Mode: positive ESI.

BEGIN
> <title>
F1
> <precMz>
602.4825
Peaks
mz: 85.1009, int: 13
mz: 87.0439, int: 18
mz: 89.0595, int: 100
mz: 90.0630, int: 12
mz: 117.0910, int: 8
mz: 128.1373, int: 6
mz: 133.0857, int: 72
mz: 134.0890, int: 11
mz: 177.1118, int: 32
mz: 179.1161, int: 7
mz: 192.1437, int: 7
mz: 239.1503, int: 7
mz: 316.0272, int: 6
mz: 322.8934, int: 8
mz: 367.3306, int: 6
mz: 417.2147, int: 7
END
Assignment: Small ions: 117.0910 C6H13O2+, 89.0595 C4H9O2+, 87.0439 C4H7O2+, 85.1009 C6H13+. Retention 4.1 min. Energy setting: 35.

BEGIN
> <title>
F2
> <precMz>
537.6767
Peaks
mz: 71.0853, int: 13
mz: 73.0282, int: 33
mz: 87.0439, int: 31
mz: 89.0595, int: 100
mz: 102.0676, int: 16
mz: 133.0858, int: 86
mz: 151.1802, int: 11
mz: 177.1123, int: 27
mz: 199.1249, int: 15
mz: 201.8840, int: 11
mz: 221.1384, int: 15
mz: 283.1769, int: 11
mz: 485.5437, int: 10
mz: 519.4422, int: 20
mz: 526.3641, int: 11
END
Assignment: Small ions: 89.0595 C4H9O2+, 87.0439 C4H7O2+, 73.0282 C3H5O2+, 71.0853 C5H11+. Retention 4.1 min. Energy setting: 35.

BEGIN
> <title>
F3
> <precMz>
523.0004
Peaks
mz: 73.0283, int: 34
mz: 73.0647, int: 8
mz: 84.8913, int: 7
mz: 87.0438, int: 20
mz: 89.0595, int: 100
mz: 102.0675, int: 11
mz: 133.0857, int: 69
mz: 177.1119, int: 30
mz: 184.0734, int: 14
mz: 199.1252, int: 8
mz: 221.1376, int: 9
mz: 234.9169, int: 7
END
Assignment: Small ions: 89.0595 C4H9O2+, 87.0438 C4H7O2+, 73.0647 C4H9O+, 73.0283 C3H5O2+. Retention 4.1 min. Energy setting: 35.

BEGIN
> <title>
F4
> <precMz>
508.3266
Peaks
mz: 71.0854, int: 67 "C5H11+"
mz: 73.0283, int: 29 "C3H5O2+"
mz: 80.0542, int: 13
mz: 85.1010, int: 45 "C6H13+"
mz: 87.0439, int: 14 "C4H7O2+"
mz: 89.0595, int: 100
mz: 99.1167, int: 10 "C7H15+"
mz: 102.0675, int: 9
mz: 117.0909, int: 22 "C6H13O2+"
mz: 127.1485, int: 7 "C9H19+"
mz: 133.0857, int: 65
mz: 137.0593, int: 12 "C8H9O2+"
mz: 140.1308, int: 7
mz: 177.1120, int: 39
mz: 179.0700, int: 15 "C10H11O3+"
mz: 212.9288, int: 8
mz: 219.9885, int: 6
mz: 239.1481, int: 10 "C10H23O6+"
mz: 241.2528, int: 11 "C16H33O+"
mz: 256.9494, int: 7
mz: 299.2939, int: 22 "C19H39O2+"
mz: 445.3673, int: 44
mz: 463.3780, int: 9
mz: 491.4302, int: 32
END
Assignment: Tentative composition C28H46NO7+. This spectrum alone may not be enough to confirm it. Estimated probability 0.67. The spectrum may be mixed. Retention 4.1 min. Energy setting: 35.

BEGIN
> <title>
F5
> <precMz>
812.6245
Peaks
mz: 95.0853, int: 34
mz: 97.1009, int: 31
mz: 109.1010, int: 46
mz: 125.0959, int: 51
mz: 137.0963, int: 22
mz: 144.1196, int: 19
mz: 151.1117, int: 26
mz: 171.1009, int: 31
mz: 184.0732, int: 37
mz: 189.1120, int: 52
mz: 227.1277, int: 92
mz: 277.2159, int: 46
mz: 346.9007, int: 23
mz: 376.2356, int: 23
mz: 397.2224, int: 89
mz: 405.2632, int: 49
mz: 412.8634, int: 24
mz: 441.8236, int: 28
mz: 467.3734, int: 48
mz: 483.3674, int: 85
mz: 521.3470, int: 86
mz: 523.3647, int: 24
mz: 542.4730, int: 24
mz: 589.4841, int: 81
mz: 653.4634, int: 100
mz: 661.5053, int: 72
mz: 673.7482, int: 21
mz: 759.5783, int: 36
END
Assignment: Small ions: 151.1117 C10H15O+, 137.0963 C9H13O+, 125.0959 C8H13O+, 109.1010 C8H13+, 97.1009 C7H13+, 95.0853 C7H11+. Retention 4.2 min. Energy setting: 35.

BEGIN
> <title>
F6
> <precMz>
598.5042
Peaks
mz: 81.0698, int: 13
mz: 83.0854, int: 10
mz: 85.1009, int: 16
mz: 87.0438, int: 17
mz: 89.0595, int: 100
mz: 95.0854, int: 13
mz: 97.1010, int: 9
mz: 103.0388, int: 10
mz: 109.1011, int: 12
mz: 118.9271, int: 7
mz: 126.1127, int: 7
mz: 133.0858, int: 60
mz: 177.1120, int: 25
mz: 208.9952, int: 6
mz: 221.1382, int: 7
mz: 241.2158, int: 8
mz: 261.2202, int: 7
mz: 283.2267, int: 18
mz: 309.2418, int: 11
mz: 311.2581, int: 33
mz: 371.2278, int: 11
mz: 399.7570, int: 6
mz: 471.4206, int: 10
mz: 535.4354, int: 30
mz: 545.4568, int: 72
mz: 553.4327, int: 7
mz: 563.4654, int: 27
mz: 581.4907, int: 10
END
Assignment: Small ions: 109.1011 C8H13+, 103.0388 C4H7O3+, 97.1010 C7H13+, 95.0854 C7H11+, 89.0595 C4H9O2+, 87.0438 C4H7O2+, 85.1009 C6H13+, 83.0854 C6H11+, 81.0698 C6H9+. The spectrum may be mixed. Retention 4.2 min. Energy setting: 35.

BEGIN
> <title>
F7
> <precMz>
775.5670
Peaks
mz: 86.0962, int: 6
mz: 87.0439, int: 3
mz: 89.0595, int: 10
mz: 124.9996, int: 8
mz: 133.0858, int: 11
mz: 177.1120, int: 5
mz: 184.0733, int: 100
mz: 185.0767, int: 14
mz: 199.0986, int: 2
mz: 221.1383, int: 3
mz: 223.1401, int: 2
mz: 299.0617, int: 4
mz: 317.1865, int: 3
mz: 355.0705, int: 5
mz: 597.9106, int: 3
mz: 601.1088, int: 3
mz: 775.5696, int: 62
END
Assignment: Ion C42H81NO9P+, likely [M+H]+ of C42H80NO9P; structure open. The selected precursor is its M+1 isotope peak. Estimated probability 0.82. Retention 4.3 min. Energy setting: 35.

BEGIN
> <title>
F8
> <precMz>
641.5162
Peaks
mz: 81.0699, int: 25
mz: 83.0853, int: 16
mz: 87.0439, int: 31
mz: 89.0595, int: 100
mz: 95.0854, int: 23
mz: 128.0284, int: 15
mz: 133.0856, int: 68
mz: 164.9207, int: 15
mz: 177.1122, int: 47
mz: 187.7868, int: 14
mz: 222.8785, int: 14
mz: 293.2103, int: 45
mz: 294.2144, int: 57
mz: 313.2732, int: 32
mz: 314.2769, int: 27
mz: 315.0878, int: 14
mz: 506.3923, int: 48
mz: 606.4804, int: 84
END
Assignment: Ion C37H70NO7+, likely [M+NH4]+ of C37H66O7; structure open. The selected precursor is its M+1 isotope peak. Estimated probability 0.78. Retention 4.3 min. Energy setting: 35.

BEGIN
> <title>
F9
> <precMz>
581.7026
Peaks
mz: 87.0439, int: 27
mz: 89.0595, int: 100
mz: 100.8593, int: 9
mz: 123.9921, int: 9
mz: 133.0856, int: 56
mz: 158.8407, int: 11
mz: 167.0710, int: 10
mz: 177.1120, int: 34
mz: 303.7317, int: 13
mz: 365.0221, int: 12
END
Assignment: Small ions: 89.0595 C4H9O2+, 87.0439 C4H7O2+. Retention 4.4 min. Energy setting: 35.

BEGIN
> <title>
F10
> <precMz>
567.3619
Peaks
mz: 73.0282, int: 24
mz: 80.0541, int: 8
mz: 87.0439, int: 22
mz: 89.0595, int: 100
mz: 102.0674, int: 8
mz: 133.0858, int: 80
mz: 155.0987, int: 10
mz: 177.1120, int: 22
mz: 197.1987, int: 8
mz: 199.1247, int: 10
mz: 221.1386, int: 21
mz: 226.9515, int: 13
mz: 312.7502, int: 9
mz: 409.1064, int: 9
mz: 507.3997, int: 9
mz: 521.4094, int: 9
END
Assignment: Small ions: 89.0595 C4H9O2+, 87.0439 C4H7O2+, 73.0282 C3H5O2+. Retention 4.5 min. Energy setting: 35.

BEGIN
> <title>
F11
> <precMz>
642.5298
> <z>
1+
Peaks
mz: 79.0540, int: 7 "C6H7+"
mz: 81.0696, int: 21 "C6H9+"
mz: 83.0853, int: 12 "C6H11+"
mz: 85.1010, int: 11 "C6H13+"
mz: 89.0595, int: 24
mz: 93.0696, int: 13 "C7H9+"
mz: 95.0853, int: 24 "C7H11+"
mz: 107.0853, int: 6 "C8H11+"
mz: 109.1009, int: 33 "C8H13+"
mz: 121.1009, int: 9 "C9H13+"
mz: 123.1163, int: 7 "C9H15+"
mz: 133.0856, int: 14
mz: 149.1322, int: 10 "C11H17+"
mz: 155.1064, int: 6 "C9H15O2+"
mz: 159.1165, int: 7 "C12H15+"
mz: 177.1117, int: 7
mz: 227.1275, int: 7 "C12H19O4+"
mz: 229.1433, int: 10 "C12H21O4+"
mz: 239.2368, int: 5 "C16H31O+"
mz: 269.1743, int: 8 "C15H25O4+"
mz: 277.2161, int: 15 "C18H29O2+"
mz: 313.2733, int: 77 "C19H37O3+"
mz: 339.2898, int: 7 "C21H39O3+"
mz: 351.2532, int: 16 "C21H35O4+"
mz: 467.3730, int: 79 "C28H51O5+"
mz: 507.4044, int: 100
mz: 589.4822, int: 34 "C37H65O5+"
mz: 607.4891, int: 11
END
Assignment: Tentative composition C37H72NO7+. Estimated probability 0.77. Retention 4.5 min. Energy setting: 35.

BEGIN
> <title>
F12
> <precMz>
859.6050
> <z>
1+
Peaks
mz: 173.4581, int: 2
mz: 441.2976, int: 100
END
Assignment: The ion is C52H84NaO8+. Estimated probability 0.97. Retention 4.6 min. Energy setting: 35.

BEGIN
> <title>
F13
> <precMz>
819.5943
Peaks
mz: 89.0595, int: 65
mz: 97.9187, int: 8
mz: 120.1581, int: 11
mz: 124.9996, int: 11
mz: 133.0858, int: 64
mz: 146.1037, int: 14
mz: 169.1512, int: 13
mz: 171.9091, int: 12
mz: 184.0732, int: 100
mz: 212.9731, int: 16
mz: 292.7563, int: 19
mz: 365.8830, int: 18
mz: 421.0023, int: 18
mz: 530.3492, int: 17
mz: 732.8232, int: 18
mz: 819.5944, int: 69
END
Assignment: Small ions: 89.0595 C4H9O2+. Retention 4.7 min. Energy setting: 35.

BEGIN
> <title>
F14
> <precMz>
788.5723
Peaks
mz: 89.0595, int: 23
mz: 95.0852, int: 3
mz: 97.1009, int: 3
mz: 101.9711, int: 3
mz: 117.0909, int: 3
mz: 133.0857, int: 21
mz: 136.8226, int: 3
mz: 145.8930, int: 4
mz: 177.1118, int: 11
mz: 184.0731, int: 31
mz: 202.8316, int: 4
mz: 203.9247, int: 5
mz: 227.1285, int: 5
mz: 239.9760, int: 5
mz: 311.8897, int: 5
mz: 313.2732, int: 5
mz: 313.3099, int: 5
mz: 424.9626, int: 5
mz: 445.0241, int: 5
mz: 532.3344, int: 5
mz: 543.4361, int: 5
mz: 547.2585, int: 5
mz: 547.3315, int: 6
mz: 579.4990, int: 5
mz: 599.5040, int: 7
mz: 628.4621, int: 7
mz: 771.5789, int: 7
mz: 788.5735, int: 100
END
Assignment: Small ions: 117.0909 C6H13O2+, 97.1009 C7H13+, 95.0852 C7H11+, 89.0595 C4H9O2+. The spectrum may be mixed. Retention 4.8 min. Energy setting: 35.

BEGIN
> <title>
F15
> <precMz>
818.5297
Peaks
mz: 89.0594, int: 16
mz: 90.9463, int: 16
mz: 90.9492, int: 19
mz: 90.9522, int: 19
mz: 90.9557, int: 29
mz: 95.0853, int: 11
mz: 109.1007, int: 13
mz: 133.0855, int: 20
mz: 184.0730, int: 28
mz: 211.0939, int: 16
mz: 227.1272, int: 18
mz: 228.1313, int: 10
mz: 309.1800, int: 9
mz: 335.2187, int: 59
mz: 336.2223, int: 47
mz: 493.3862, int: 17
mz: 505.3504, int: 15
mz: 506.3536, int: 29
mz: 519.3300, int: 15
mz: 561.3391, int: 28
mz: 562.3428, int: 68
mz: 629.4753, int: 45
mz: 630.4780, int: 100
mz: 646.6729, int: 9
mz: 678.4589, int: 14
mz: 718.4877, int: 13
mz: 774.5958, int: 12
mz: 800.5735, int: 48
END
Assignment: Small ions: 109.1007 C8H13+, 95.0853 C7H11+, 89.0594 C4H9O2+. The spectrum may be mixed. Retention 4.8 min. Energy setting: 35.

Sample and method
Source: Homo sapiens
Instrument: Obitrap ID-X Tribrid
Clinical group: deceased body donor
Method: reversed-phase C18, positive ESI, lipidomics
Material: tibial bone
Time: 2-10 days (fresh, pre-placement)
Decomposition stage: Fresh
Study: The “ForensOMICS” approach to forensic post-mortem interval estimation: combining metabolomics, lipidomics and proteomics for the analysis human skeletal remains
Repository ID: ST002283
